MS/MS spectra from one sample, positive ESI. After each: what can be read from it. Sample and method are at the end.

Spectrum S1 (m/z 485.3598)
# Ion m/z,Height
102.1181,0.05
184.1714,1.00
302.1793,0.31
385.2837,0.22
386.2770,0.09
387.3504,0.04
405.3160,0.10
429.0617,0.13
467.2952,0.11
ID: Ion formula probably C26H49N2O6+. A better scan would help confirm this. It comes off at 3.2 min.

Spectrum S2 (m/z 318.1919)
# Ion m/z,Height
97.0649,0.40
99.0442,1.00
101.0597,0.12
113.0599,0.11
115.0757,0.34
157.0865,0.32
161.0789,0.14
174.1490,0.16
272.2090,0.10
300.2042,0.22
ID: Ion formula probably C15H28NO6+. Confidence 0.68. It comes off at 3.3 min.
Peak formulas, by exact mass: 97.0649 C6H9O+; 99.0442 C5H7O2+; 101.0597 C5H9O2+; 113.0599 C6H9O2+; 115.0757 C6H11O2+; 157.0865 C8H13O3+; 174.1490 C9H20NO2+

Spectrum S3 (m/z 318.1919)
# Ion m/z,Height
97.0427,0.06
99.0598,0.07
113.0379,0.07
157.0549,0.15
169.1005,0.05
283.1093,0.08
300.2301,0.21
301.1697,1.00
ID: Ion formula C15H28NO6+; adduct and structure open. A better scan would help confirm this. It comes off at 3.3 min.

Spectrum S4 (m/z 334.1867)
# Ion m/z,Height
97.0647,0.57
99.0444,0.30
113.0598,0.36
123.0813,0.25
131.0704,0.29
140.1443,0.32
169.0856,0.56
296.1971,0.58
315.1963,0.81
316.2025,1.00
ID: Ion formula probably C15H28NO7+. The call may need more than this one scan. Confidence 0.82. It comes off at 3.3 min.
Peak formulas, by exact mass: 97.0647 C6H9O+; 99.0444 C5H7O2+; 113.0598 C6H9O2+; 123.0813 C8H11O+; 131.0704 C6H11O3+; 169.0856 C9H13O3+

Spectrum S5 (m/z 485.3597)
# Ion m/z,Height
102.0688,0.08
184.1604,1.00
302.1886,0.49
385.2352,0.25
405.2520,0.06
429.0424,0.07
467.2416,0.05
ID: Ion formula C26H49N2O6+; adduct and structure open. A better scan would help confirm this. Some main peaks are unassigned, so the spectrum may be mixed. It comes off at 3.4 min.

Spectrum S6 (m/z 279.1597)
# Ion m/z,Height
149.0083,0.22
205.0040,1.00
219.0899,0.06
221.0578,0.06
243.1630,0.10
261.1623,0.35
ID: Ion formula C16H23O4+; adduct and structure open. A better scan would help confirm this. Some main peaks are unassigned, so the spectrum may be mixed. It comes off at 3.4 min.

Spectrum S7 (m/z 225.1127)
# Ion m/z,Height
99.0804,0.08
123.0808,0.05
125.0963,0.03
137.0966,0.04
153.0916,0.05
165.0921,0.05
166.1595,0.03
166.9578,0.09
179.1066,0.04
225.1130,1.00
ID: C12H17O4+; most likely C12H16O4 as [M+H]+. No structure assigned. Confidence 0.93. It comes off at 3.4 min.
Peak formulas, by exact mass: 99.0804 C6H11O+; 123.0808 C8H11O+; 125.0963 C8H13O+; 137.0966 C9H13O+; 153.0916 C9H13O2+; 165.0921 C10H13O2+; 179.1066 C11H15O2+; 225.1130 C12H17O4+ precursor

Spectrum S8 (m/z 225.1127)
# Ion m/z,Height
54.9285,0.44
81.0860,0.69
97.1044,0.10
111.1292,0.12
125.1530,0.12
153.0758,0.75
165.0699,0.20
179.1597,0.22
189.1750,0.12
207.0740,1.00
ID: Ion formula C12H17O4+; adduct and structure open. A better scan would help confirm this. Some main peaks are unassigned, so the spectrum may be mixed. It comes off at 3.4 min.

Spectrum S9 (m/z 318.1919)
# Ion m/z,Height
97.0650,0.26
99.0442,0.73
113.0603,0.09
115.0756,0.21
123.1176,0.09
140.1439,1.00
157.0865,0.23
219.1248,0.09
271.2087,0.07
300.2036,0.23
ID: Ion formula C15H28NO6+; adduct and structure open. A better scan would help confirm this. Confidence 0.97. It comes off at 3.5 min.
Peak formulas, by exact mass: 97.0650 C6H9O+; 99.0442 C5H7O2+; 113.0603 C6H9O2+; 115.0756 C6H11O2+; 123.1176 C9H15+; 157.0865 C8H13O3+

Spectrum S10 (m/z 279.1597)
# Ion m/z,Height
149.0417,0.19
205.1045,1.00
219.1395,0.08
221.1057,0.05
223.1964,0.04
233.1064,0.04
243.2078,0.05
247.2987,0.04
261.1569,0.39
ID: Ion formula probably C16H23O4+. A better scan would help confirm this. Some main peaks are unassigned, so the spectrum may be mixed. It comes off at 3.5 min.

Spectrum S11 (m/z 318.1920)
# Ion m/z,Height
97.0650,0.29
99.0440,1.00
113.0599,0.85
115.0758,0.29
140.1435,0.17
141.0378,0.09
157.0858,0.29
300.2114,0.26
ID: C15H28NO6+; most likely C15H24O6 as [M+NH4]+. No structure assigned. Confidence 0.87. It comes off at 3.6 min.
Peak formulas, by exact mass: 97.0650 C6H9O+; 99.0440 C5H7O2+; 113.0599 C6H9O2+; 115.0758 C6H11O2+; 157.0858 C8H13O3+

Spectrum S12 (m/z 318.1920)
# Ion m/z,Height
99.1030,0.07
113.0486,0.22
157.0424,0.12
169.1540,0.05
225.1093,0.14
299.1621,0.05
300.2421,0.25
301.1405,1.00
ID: Ion formula probably C15H28NO6+. A better scan would help confirm this. Some main peaks are unassigned, so the spectrum may be mixed. It comes off at 3.6 min.

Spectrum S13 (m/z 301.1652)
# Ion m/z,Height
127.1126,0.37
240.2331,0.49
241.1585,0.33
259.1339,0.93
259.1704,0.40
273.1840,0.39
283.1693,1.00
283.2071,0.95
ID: Ion formula probably C15H25O6+. Another ion of the same compound would help confirm this. It comes off at 3.7 min.

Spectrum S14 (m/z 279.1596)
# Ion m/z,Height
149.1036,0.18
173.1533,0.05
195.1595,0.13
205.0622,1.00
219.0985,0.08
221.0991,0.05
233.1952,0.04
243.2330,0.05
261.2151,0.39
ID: Ion formula probably C16H23O4+. A better scan would help confirm this. Some main peaks are unassigned, so the spectrum may be mixed. It comes off at 3.7 min.

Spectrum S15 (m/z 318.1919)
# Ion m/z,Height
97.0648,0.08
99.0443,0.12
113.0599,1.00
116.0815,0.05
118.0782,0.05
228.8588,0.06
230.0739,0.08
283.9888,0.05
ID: C15H28NO6+; most likely C15H24O6 as [M+NH4]+. No structure assigned. A better scan would help confirm this. Confidence 0.87. It comes off at 3.7 min.
Peak formulas, by exact mass: 97.0648 C6H9O+; 99.0443 C5H7O2+; 113.0599 C6H9O2+

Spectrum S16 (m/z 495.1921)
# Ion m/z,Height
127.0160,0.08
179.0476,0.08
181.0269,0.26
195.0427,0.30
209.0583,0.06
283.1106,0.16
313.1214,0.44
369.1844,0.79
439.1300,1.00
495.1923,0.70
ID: Mass differences fit C4H8 to 439.1300. Candidate ion formulas, none certain: C21H37O9P2+ 0.81. The first would be C21H36O9P2 as [M+H]+. Assuming C21H37O9P2+: fragments: 439.1300 C17H29O9P2+, 369.1844 C19H30O5P+, 313.1214 C15H22O5P+, 283.1106 C14H20O4P+, 209.0583 C7H14O5P+, 195.0427 C6H12O5P+, 181.0269 C5H10O5P+, 179.0476 C6H12O4P+, 127.0160 C2H8O4P+. It comes off at 3.7 min.

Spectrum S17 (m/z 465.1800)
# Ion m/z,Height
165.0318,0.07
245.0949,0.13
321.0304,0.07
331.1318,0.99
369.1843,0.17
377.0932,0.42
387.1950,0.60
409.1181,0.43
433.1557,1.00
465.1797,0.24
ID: Mass differences fit C4H8 to 409.1181. Candidate ion formulas, none certain: C20H35O8P2+ 0.25. It comes off at 3.8 min.

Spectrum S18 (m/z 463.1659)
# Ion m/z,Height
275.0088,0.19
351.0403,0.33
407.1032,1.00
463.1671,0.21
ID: Mass differences fit C4H8 to 407.1032. Candidate ion formulas, none certain: C20H33O8P2+ 0.17. It comes off at 3.8 min.

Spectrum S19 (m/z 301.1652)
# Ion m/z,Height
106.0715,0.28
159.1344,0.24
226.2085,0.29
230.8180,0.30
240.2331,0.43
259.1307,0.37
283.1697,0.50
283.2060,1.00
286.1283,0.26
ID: Ion formula probably C15H25O6+. Another ion of the same compound would help confirm this. It comes off at 3.8 min.

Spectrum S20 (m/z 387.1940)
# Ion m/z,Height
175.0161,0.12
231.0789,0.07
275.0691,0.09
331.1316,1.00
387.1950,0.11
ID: Mass differences fit C4H8 to 331.1316. Candidate ion formulas, none certain: C19H32O6P+ 0.57. Assuming C19H32O6P+: peaks explained: 331.1316 C15H24O6P+, 275.0691 C11H16O6P+, 231.0789 C10H16O4P+, 175.0161 C6H8O4P+. It comes off at 4.0 min.

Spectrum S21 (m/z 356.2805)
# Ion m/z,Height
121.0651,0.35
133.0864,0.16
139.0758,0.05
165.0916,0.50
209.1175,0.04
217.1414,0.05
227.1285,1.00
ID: [M+NH4]+ of C20H34O4; a weak lead is CC(C)(C)CC(C)(C)c1ccc(OCCOCCOCCO)cc1 or something close to it. Class: Benzene and substituted derivatives. Confidence 0.52. It comes off at 4.0 min.
Peak formulas, by exact mass: 121.0651 C8H9O+; 139.0758 C8H11O2+; 165.0916 C10H13O2+; 227.1285 C12H19O4+
Possible structures for C20H34O4 [M+NH4]+ (probability): 0.38 CC(C)(C)CC(C)(C)c1ccc(OCCOCCOCCO)cc1; 0.06 CCCCCC(C)(C)c1ccc(OCCOCCOCCO)cc1; 0.56 none of these

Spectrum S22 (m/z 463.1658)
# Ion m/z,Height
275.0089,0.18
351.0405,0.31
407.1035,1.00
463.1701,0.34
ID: Mass differences fit C4H8 to 407.1035. Candidate ion formulas, none certain: C20H33O8P2+ 0.30. It comes off at 4.0 min.

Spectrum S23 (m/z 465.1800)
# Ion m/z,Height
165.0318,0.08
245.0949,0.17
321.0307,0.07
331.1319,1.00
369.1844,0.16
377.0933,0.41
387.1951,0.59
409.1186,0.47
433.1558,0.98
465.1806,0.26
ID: Mass differences fit C4H8 to 409.1186. Candidate ion formulas, none certain: C20H35O8P2+ 0.24. It comes off at 4.0 min.

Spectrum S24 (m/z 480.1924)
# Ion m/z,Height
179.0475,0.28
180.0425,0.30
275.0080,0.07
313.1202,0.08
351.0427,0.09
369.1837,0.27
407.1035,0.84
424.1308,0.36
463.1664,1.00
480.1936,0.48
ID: Mass differences fit NH3 to 463.1664, C4H8 to 424.1308. It comes off at 4.1 min.

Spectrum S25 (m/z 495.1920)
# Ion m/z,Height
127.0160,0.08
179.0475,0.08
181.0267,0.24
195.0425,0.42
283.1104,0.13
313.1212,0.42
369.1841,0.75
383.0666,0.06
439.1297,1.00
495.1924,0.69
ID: Mass differences fit C4H8 to 439.1297. Candidate ion formulas, none certain: C21H37O9P2+ 0.83. The first would be C21H36O9P2 as [M+H]+. Assuming C21H37O9P2+: main product ions: 439.1297 C17H29O9P2+, 383.0666 C13H21O9P2+, 369.1841 C19H30O5P+, 313.1212 C15H22O5P+, 283.1104 C14H20O4P+, 195.0425 C6H12O5P+, 181.0267 C5H10O5P+, 179.0475 C6H12O4P+, 127.0160 C2H8O4P+. It comes off at 4.1 min.

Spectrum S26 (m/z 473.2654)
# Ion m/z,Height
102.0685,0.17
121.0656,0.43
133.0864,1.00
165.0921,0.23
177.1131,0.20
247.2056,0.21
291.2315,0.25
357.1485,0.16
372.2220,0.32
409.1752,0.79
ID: By mass alone: 133.0864 C6H13O3+, 121.0656 C8H9O+. Often a marker: 133.0864 (polyethylene glycol unit); isomers are possible. It comes off at 4.1 min.

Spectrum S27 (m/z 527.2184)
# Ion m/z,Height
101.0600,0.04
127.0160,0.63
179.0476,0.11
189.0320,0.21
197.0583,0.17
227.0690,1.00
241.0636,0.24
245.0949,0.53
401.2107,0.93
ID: C22H41O10P2+; most likely C22H40O10P2 as [M+H]+. No structure assigned. Confidence 0.81. It comes off at 4.1 min.
Peak formulas, by exact mass: 101.0600 C5H9O2+; 127.0160 C2H8O4P+; 179.0476 C6H12O4P+; 189.0320 C7H10O4P+; 197.0583 C6H14O5P+; 227.0690 C7H16O6P+; 241.0636 C11H14O4P+; 245.0949 C11H18O4P+; 401.2107 C20H34O6P+
Possible structures for C22H40O10P2 [M+H]+ (probability): 0.14 COP(=O)(OC)OCC(CO)(CO)COP(=O)(OC)Oc1ccc(C(C)(C)C)cc1C(C)(C)C (in silico); 0.86 none of these

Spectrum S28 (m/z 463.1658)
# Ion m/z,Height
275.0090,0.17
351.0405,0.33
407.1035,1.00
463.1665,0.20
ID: Mass differences fit C4H8 to 407.1035. Candidate ion formulas, none certain: C20H33O8P2+ 0.27. It comes off at 4.1 min.

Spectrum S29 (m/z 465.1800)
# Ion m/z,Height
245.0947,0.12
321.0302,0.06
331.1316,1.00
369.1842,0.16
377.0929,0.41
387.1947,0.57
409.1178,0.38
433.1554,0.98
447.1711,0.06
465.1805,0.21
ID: Mass differences fit CH4O to 433.1554, C4H8 to 409.1178. Candidate ion formulas, none certain: C20H35O8P2+ 0.25. It comes off at 4.1 min.

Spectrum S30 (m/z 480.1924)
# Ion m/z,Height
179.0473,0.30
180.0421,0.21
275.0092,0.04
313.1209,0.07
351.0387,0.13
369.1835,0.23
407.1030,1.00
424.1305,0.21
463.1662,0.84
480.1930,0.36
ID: Mass differences fit NH3 to 463.1662, C4H8 to 424.1305. It comes off at 4.2 min.

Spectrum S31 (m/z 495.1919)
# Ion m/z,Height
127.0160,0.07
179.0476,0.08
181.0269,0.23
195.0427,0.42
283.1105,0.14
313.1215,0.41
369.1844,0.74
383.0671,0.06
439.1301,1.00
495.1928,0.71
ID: Mass differences fit C4H8 to 439.1301. Candidate ion formulas, none certain: C21H37O9P2+ 0.85. The first would be C21H36O9P2 as [M+H]+. Assuming C21H37O9P2+: assigned ions: 439.1301 C17H29O9P2+, 383.0671 C13H21O9P2+, 369.1844 C19H30O5P+, 313.1215 C15H22O5P+, 283.1105 C14H20O4P+, 195.0427 C6H12O5P+, 181.0269 C5H10O5P+, 179.0476 C6H12O4P+, 127.0160 C2H8O4P+. It comes off at 4.2 min.

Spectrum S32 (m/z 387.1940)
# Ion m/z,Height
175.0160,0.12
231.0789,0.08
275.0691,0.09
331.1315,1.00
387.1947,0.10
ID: Mass differences fit C4H8 to 331.1315. Candidate ion formulas, none certain: C19H32O6P+ 0.56. Assuming C19H32O6P+: peaks explained: 331.1315 C15H24O6P+, 275.0691 C11H16O6P+, 231.0789 C10H16O4P+, 175.0160 C6H8O4P+. It comes off at 4.2 min.

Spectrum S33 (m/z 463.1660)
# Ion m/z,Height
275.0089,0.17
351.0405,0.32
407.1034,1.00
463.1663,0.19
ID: Mass differences fit C4H8 to 407.1034. Candidate ion formulas, none certain: C20H33O8P2+ 0.15. It comes off at 4.3 min.

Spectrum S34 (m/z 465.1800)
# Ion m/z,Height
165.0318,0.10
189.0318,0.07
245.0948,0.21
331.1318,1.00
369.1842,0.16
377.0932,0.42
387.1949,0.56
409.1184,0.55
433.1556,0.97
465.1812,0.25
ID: Mass differences fit C4H8 to 409.1184. Candidate ion formulas, none certain: C20H35O8P2+ 0.23. It comes off at 4.3 min.

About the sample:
Organism or sample type: Homo sapiens
MS platform: LTQ Velos ETD
Method: lipidomics LC-MS/MS positive mode
Clinical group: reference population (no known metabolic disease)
Material: cerebrospinal fluid
Project: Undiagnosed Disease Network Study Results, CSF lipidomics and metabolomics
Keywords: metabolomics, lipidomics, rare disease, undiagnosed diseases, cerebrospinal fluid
